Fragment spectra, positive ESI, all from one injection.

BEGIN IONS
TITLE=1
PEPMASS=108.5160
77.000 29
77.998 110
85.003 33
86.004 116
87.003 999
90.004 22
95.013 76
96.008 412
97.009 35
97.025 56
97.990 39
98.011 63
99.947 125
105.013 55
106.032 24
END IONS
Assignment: No confident match or formula. Retention 887 s.

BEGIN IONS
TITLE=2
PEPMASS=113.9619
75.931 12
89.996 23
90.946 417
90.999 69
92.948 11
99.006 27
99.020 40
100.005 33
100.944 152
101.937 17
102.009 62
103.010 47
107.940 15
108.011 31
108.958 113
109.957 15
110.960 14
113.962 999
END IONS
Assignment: Likely inorganic or metal-containing ion. A better scan would help confirm this. Retention 887 s.

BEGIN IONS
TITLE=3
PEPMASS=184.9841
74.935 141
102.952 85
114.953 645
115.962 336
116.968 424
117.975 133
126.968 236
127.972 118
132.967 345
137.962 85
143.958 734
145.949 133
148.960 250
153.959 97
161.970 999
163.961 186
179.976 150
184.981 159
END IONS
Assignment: Likely inorganic or metal-containing ion. Retention 879 s.

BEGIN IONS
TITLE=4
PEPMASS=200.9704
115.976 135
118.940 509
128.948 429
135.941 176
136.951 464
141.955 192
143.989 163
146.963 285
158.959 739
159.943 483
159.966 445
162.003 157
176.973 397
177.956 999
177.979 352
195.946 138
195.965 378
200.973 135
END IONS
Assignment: Likely inorganic or metal-containing ion. Retention 890 s.

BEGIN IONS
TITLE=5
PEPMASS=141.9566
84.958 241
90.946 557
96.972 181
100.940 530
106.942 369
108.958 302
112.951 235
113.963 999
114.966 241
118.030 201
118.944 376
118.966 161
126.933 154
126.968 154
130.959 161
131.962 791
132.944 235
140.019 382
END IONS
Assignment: Likely inorganic or metal-containing ion. A better scan would help confirm this. Retention 886 s.

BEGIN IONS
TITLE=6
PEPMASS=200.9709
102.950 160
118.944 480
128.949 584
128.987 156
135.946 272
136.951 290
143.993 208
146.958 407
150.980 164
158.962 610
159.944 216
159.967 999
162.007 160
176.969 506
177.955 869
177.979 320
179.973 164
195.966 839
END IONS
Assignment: Likely inorganic or metal-containing ion. Retention 889 s.

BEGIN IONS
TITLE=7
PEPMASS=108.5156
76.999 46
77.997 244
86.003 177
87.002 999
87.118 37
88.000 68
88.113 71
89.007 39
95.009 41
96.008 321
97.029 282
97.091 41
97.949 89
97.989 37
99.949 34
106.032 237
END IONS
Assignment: No annotation. Retention 891 s.

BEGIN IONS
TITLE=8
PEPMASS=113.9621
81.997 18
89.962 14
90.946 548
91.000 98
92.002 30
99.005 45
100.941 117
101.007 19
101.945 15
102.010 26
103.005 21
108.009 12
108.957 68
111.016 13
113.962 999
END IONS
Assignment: Likely iron adduct ion: FeC2H4NO+. A better scan would help confirm this. Retention 885 s.

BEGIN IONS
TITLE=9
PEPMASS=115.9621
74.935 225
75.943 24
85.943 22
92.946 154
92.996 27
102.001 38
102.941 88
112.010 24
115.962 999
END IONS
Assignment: Likely inorganic or metal-containing ion. A better scan would help confirm this. Retention 879 s.

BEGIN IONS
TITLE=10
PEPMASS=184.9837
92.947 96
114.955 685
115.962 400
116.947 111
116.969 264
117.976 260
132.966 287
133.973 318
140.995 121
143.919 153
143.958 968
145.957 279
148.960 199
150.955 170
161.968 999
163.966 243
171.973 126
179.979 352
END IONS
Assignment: Likely inorganic or metal-containing ion. Retention 881 s.

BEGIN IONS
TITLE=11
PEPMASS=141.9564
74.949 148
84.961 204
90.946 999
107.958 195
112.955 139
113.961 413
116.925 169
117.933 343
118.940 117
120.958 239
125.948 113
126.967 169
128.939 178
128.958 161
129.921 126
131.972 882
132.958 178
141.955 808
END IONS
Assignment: Likely inorganic or metal-containing ion. A better scan would help confirm this. Retention 884 s.

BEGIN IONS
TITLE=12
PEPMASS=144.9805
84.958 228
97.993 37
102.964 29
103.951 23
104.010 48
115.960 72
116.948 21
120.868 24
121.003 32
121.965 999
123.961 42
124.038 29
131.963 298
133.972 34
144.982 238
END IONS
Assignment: Likely inorganic or metal-containing ion. Retention 889 s.

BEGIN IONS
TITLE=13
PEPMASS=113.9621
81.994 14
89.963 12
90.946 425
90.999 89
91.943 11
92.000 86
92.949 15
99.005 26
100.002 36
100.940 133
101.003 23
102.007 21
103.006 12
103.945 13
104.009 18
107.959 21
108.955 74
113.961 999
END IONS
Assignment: Likely iron adduct ion: FeC2H4NO+. A better scan would help confirm this. Retention 884 s.

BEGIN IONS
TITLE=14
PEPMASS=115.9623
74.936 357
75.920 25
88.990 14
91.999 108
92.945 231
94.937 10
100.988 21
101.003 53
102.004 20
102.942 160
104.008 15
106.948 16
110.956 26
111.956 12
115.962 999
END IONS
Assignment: Likely inorganic or metal-containing ion. A better scan would help confirm this. Retention 880 s.

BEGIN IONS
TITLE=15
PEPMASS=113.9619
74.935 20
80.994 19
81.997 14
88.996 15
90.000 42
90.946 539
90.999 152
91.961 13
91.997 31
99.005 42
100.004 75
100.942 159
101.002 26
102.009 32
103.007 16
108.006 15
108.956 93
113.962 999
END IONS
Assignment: Likely inorganic or metal-containing ion. A better scan would help confirm this. Retention 886 s.

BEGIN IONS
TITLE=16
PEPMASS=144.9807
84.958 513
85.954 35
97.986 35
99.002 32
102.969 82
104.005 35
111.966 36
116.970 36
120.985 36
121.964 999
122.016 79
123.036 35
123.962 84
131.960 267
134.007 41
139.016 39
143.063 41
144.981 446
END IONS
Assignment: Likely inorganic or metal-containing ion. A better scan would help confirm this. Retention 888 s.

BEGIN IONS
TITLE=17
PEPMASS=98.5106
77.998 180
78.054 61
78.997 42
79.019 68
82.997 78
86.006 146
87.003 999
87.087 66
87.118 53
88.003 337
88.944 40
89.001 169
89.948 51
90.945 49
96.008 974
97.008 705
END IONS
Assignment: Not annotated. Retention 883 s.

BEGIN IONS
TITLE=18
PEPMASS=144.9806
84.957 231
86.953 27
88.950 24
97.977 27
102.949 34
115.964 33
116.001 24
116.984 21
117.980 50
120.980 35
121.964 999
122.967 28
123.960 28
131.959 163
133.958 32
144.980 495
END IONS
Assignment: Likely inorganic or metal-containing ion. Retention 885 s.

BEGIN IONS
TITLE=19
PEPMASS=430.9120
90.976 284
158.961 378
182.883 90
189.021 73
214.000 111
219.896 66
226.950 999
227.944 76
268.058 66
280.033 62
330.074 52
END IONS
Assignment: Likely inorganic or metal-containing ion. Retention 877 s.

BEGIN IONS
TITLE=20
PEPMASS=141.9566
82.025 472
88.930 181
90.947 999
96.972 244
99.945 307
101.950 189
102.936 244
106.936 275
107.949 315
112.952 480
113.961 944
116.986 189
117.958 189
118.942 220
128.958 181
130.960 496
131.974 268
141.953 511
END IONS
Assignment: Likely inorganic or metal-containing ion. A better scan would help confirm this. Retention 889 s.

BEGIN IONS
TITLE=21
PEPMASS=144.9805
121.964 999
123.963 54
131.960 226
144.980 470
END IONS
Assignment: Likely inorganic or metal-containing ion. Retention 877 s.

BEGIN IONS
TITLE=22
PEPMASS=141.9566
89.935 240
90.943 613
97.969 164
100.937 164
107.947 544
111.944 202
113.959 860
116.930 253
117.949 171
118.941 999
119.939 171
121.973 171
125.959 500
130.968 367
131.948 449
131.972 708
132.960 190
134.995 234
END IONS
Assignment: Likely inorganic or metal-containing ion. A better scan would help confirm this. Retention 887 s.

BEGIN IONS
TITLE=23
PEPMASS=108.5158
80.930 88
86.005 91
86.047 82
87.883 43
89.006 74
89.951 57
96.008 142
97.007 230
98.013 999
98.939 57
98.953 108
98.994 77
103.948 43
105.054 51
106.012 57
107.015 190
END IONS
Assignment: Not annotated. Retention 881 s.

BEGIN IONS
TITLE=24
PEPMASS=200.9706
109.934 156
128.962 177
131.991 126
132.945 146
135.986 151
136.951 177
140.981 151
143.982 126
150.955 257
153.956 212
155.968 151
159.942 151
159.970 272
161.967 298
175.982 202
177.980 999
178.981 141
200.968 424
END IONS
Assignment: Best ion formula, uncertain: C9H3ClNaO2+. A better scan would help confirm this. Some main peaks are unassigned, so the spectrum may be mixed. Retention 879 s.

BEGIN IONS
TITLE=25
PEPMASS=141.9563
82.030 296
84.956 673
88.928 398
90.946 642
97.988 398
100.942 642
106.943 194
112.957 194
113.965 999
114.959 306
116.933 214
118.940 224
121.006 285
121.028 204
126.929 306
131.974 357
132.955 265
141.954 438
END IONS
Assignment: Likely inorganic or metal-containing ion. A better scan would help confirm this. Retention 891 s.

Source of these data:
Source: Citrus sinensis
MS platform: maXis 4G
Study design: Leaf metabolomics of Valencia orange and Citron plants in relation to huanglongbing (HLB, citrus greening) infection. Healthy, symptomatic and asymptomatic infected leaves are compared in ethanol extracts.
Material: leaf
Extract: ethanol
Strain: Valencia orange
Data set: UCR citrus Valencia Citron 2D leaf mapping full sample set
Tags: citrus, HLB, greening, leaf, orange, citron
